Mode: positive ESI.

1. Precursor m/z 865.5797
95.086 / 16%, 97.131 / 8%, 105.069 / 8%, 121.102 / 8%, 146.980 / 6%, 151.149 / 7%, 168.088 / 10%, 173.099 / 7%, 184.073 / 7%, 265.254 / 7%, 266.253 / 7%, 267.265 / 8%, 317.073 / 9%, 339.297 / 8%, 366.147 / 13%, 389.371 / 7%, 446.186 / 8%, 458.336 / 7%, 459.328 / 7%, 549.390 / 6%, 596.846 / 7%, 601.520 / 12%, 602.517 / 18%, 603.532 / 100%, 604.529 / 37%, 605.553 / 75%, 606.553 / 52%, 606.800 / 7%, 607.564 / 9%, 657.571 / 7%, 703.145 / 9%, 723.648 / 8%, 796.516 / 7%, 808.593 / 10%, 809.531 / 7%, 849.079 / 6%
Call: Ion C45H86O13P+, likely [M+H]+ of C45H85O13P; structure open. Likely class: Glycerophospholipids. (p = 0.75). Retention 486 s.
Annotated peaks: 95.086: C7H11+ | 105.069: C8H9+ | 459.328: C25H47O7+ | 549.390: C29H58O7P+ | 603.532: C39H71O4+ | 607.564: C39H75O4+

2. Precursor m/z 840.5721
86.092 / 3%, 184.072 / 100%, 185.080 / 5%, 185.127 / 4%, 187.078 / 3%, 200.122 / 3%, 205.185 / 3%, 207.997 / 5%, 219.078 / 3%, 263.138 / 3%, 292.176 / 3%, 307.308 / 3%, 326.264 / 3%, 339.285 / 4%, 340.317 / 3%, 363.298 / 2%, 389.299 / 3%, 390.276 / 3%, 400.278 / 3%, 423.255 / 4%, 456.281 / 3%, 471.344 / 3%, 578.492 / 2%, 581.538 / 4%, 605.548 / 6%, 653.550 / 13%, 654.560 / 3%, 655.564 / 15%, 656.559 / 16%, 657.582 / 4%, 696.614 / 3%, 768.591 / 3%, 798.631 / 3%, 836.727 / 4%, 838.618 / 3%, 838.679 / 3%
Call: Likely the lipid PS 40:4 (C46H82NO10P, [M+H]+). (p = 0.82). Retention 487 s.
Annotated peaks: 185.080: C9H13O4+ | 605.548: C39H73O4+ | 653.550: C43H73O4+ | 655.564: C43H75O4+ | 656.559: C42H74NO4+ | 657.582: C43H77O4+

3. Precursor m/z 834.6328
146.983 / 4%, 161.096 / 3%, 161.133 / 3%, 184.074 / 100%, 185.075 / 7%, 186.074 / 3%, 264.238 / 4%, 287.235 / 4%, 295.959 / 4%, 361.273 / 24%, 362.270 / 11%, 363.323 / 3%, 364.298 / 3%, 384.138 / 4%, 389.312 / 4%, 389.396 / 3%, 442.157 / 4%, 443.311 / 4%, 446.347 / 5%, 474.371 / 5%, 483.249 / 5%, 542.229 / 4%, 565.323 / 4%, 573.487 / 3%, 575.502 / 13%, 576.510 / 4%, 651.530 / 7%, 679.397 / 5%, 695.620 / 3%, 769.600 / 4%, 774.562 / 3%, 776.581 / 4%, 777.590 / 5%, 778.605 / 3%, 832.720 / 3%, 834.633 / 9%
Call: Tentative composition C49H89NO7P+. A better scan would help confirm this. Retention 488 s.

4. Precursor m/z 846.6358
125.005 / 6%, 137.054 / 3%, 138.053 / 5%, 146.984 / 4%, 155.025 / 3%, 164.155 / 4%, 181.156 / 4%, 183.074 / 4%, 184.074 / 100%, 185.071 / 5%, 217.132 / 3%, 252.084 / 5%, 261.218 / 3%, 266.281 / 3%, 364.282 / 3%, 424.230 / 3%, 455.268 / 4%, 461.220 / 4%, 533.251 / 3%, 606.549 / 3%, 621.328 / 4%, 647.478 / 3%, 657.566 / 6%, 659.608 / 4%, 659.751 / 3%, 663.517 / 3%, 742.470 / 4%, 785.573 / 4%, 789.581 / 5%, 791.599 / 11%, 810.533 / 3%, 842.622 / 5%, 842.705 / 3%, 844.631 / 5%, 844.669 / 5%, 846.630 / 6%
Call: A weak lead: PC O-42:7, C50H88NO7P, [M+H]+. (p = 0.58). Retention 488 s.
Annotated peaks: 146.984: C4H4O4P+ | 846.630: C50H89NO7P+ (precursor)

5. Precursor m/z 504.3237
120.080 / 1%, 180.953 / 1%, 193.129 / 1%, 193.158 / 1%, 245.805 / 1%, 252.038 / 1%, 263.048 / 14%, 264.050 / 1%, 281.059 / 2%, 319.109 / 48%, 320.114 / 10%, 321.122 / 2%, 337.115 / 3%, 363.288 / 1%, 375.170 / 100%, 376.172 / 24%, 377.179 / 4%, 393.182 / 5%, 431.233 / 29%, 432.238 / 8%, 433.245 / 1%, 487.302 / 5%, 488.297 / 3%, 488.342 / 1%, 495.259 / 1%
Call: Tentatively CC(C)(C)c1cc2c(c(C(C)(C)C)c1)OP(=O)(O)Oc1c(cc(C(C)(C)C)cc1C(C)(C)C)C2 (C29H43O4P, [M+NH4]+). (p = 0.60). Retention 491 s.
Candidates for C29H43O4P [M+NH4]+, with the chance of each: CC(C)(C)c1cc2c(c(C(C)(C)C)c1)OP(=O)(O)Oc1c(cc(C(C)(C)C)cc1C(C)(C)C)C2 (0.60) | not listed (0.40)
Annotated peaks: 319.109: C17H20O4P+ | 375.170: C21H28O4P+ | 431.233: C25H36O4P+ (loss of C4H11N)

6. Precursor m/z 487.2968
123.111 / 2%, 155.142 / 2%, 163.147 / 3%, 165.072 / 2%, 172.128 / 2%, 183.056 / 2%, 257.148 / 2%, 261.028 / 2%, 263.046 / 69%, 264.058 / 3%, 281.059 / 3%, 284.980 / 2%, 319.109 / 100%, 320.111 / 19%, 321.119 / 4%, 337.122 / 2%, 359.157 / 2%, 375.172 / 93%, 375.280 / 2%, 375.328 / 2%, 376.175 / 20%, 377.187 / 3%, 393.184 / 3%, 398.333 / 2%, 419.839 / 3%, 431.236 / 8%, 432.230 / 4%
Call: Ion C29H44O4P+, likely [M+H]+ of C29H43O4P; structure open. A better scan would help confirm this. (p = 0.87). Retention 491 s.
Candidates for C29H43O4P [M+H]+, with the chance of each: CC(C)(C)c1cc2c(c(C(C)(C)C)c1)OP(=O)(O)Oc1c(cc(C(C)(C)C)cc1C(C)(C)C)C2 (0.43) | CC(C)(C)c1ccc2c(C(C)(C)C)c1Cc1c(C(C)(C)C)ccc(c1C(C)(C)C)OP(=O)(O)O2 (0.03) | COP1(=O)Oc2c(cc(C(C)(C)C)cc2C(C)(C)C)-c2cc(C(C)(C)C)cc(C(C)(C)C)c2O1 (0.03) | CC(C)(C)c1cc2c(c(C(C)(C)C)c1)Cc1c(cc(C(C)(C)C)cc1C(C)(C)C)OP(=O)(O)O2 (0.03) | not listed (0.48)
Annotated peaks: 263.046: C13H12O4P+ | 319.109: C17H20O4P+

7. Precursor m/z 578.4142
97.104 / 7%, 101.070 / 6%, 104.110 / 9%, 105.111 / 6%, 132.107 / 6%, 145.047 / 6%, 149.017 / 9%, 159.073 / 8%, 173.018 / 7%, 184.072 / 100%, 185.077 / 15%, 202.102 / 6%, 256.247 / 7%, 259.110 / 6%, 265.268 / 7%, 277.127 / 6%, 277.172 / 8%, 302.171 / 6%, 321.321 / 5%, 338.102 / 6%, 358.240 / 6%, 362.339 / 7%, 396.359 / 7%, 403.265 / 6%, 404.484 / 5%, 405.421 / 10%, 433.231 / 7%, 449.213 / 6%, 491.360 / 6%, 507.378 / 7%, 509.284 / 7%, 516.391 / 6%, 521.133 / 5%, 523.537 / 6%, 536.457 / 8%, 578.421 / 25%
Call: A weak lead: LPC 22:1, C30H60NO7P, [M+H]+. (p = 0.58). Retention 496 s.
Annotated peaks: 302.171: C11H29NO6P+ | 362.339: C24H44NO+ | 396.359: C28H46N+ | 507.378: C27H56O6P+ (loss of C3H5NO) | 578.421: C30H61NO7P+ (precursor)

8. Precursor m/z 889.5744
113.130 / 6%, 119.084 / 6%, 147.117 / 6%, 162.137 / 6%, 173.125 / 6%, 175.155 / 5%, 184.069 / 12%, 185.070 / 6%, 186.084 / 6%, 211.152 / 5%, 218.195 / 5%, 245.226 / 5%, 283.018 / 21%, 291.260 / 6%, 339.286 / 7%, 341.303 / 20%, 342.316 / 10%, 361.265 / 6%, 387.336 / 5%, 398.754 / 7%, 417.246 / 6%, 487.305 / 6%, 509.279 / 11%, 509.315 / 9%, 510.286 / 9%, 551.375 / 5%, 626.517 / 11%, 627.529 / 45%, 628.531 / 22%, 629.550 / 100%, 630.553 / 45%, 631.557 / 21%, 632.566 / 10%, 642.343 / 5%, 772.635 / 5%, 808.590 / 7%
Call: Likely the lipid PI 38:3 (C47H85O13P, [M+H]+). A better scan would help confirm this. (p = 0.71). Retention 497 s.
Annotated peaks: 119.084: C9H11+ | 147.117: C11H15+ | 245.226: C18H29+ | 339.286: C21H39O3+ | 341.303: C21H41O3+ | 417.246: C21H37O8+ | 487.305: C29H43O6+ | 551.375: C28H55O10+ | 627.529: C41H71O4+ | 629.550: C41H73O4+

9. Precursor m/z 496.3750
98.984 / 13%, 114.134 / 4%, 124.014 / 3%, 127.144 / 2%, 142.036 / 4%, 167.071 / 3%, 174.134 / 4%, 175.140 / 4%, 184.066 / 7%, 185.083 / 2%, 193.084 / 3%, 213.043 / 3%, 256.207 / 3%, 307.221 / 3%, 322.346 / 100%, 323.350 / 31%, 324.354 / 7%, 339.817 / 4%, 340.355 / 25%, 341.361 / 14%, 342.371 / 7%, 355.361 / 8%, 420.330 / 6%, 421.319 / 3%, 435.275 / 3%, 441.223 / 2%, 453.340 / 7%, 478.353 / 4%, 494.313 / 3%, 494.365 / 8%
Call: A weak lead: LPC O-17:0, C25H54NO6P, [M+H]+. A better scan would help confirm this. (p = 0.53). Retention 499 s.
Annotated peaks: 98.984: H4O4P+ | 322.346: C22H44N+ | 340.355: C22H46NO+ | 342.371: C22H48NO+

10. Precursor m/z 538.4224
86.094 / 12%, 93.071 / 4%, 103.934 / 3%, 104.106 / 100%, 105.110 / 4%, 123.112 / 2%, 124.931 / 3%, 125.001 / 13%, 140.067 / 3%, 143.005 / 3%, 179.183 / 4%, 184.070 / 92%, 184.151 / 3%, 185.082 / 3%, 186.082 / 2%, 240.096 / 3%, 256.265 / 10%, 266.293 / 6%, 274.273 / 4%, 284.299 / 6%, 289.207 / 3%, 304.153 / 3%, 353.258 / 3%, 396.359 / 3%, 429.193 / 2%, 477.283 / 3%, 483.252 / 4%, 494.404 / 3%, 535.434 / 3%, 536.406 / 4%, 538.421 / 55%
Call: Ion formula C28H61NO6P+; adduct and structure open. A better scan would help confirm this. Retention 501 s.

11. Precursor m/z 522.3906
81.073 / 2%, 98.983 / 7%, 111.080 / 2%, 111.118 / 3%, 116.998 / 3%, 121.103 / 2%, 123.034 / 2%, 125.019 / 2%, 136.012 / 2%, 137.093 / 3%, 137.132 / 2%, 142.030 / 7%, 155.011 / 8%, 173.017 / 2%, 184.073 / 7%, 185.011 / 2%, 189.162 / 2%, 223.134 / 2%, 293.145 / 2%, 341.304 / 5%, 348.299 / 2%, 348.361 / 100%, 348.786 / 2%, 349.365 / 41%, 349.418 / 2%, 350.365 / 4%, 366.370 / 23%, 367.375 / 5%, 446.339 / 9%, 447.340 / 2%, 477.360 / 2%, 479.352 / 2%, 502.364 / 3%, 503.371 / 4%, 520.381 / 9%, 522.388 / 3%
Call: A weak lead: LPE O-22:1, C27H56NO6P, [M+H]+. (p = 0.59). Retention 505 s.
Annotated peaks: 98.983: H4O4P+ | 155.011: C3H8O5P+ | 341.304: C21H41O3+ | 348.361: C24H46N+ | 366.370: C24H48NO+ | 446.339: C24H49NO4P+ (loss of C3H8O2)

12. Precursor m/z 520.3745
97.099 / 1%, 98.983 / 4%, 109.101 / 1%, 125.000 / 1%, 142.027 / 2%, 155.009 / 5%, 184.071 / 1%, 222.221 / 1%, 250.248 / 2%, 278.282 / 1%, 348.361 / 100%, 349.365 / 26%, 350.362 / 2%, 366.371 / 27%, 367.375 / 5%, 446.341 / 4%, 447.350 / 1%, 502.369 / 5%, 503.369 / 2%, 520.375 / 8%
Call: Likely the lipid LPE O-22:2 (C27H54NO6P, [M+H]+). (p = 0.89). Retention 506 s.
Annotated peaks: 98.983: H4O4P+ | 348.361: C24H46N+ | 366.371: C24H48NO+ | 520.375: C27H55NO6P+ (precursor)

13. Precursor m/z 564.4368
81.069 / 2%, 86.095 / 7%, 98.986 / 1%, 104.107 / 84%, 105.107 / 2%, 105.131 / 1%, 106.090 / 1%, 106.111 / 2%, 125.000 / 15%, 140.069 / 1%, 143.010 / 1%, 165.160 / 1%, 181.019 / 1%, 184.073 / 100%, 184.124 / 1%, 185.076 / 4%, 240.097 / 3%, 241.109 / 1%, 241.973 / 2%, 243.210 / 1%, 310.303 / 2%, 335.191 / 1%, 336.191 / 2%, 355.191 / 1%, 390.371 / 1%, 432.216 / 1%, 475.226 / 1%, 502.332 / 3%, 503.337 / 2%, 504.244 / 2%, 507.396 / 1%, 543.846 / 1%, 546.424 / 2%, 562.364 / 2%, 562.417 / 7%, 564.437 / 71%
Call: A weak lead: LPC O-22:1, C30H62NO6P, [M+H]+. (p = 0.93). Retention 507 s.
Annotated peaks: 104.107: C5H14NO+ | 125.000: C2H6O4P+ | 564.437: C30H63NO6P+ (precursor)

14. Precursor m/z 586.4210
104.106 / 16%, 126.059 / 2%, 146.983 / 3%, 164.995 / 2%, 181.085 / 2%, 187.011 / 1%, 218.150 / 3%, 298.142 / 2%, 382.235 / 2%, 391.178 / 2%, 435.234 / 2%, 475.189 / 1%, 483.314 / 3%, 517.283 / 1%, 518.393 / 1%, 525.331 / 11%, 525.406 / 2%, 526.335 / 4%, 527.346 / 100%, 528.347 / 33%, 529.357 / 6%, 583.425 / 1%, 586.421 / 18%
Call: Likely the lipid LPC O-22:1 (C30H62NO6P, [M+Na]+). (p = 0.78). Retention 508 s.
Annotated peaks: 104.106: C5H14NO+ | 527.346: C27H53NaO6P+ (loss of C3H9N) | 529.357: C27H55NaO6P+ (loss of C3H7N) | 586.421: C30H62NNaO6P+ (precursor)

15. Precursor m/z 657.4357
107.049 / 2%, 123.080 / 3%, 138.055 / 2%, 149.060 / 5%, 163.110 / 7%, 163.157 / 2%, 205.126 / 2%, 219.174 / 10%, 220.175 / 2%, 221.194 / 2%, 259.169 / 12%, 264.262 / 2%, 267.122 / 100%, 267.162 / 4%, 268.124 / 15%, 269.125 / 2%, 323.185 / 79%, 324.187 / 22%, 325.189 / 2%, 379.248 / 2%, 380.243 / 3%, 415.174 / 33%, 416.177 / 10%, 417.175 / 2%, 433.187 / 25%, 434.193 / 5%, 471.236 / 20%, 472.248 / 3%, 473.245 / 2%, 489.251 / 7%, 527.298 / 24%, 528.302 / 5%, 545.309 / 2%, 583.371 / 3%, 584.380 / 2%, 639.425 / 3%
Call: [M+H]+ of C39H60O8; a weak lead is CC(C)(C)c1cc(CCC(=O)OCC(CO)(CO)COC(=O)CCc2cc(C(C)(C)C)c(O)c(C(C)(C)C)c2)cc(C(C)(C)C)c1O or something close to it. Likely class: Benzene and substituted derivatives. (p = 0.52). Retention 510 s.
Candidates for C39H60O8 [M+H]+, with the chance of each: CC(C)(C)c1cc(CCC(=O)OCC(CO)(CO)COC(=O)CCc2cc(C(C)(C)C)c(O)c(C(C)(C)C)c2)cc(C(C)(C)C)c1O (0.49) | CC(C)(C)c1cc(CCC(=O)OCC(C)(COC(=O)CCc2cc(C(C)(C)C)c(O)c(C(C)(C)C)c2)C(O)O)cc(C(C)(C)C)c1O (0.07) | not listed (0.44)
Annotated peaks: 149.060: C9H9O2+ | 163.110: C11H15O+ | 219.174: C15H23O+ | 259.169: C17H23O2+ | 267.122: C14H19O5+ | 323.185: C18H27O5+ | 415.174: C23H27O7+ | 471.236: C27H35O7+ | 527.298: C31H43O7+

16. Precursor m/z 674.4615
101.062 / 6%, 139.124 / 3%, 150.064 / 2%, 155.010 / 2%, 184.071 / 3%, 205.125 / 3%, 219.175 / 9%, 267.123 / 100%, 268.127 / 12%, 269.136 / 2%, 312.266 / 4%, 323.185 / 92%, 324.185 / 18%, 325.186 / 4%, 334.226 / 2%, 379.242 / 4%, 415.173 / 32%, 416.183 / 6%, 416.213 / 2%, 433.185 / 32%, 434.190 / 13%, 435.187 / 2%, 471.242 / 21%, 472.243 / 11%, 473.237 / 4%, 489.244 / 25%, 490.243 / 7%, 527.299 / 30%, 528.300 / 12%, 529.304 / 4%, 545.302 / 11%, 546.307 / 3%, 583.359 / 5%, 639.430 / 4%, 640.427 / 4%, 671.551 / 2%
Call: [M+NH4]+ of C39H60O8, probably CC(C)(C)c1cc(CCC(=O)OCC(CO)(CO)COC(=O)CCc2cc(C(C)(C)C)c(O)c(C(C)(C)C)c2)cc(C(C)(C)C)c1O. (p = 0.74). Retention 511 s.
Candidates for C39H60O8 [M+NH4]+, with the chance of each: CC(C)(C)c1cc(CCC(=O)OCC(CO)(CO)COC(=O)CCc2cc(C(C)(C)C)c(O)c(C(C)(C)C)c2)cc(C(C)(C)C)c1O (0.74) | not listed (0.26)
Annotated peaks: 267.123: C14H19O5+ | 312.266: C22H34N+ | 323.185: C18H27O5+ | 324.185: C25H24+• | 433.185: C23H29O8+ | 472.243: C27H36O7+• | 489.244: C27H37O8+ | 490.243: C26H36NO8+

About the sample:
Organism or sample type: Homo sapiens
MS platform: maXis
Study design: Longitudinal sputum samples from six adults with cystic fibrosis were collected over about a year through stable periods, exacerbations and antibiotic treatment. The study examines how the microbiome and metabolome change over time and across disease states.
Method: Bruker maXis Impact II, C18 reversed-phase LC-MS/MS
Extract: ethyl acetate and methanol
Material: sputum
Clinical group: cystic fibrosis
Dataset: Longitudinal CF Sputum Samples
Accession: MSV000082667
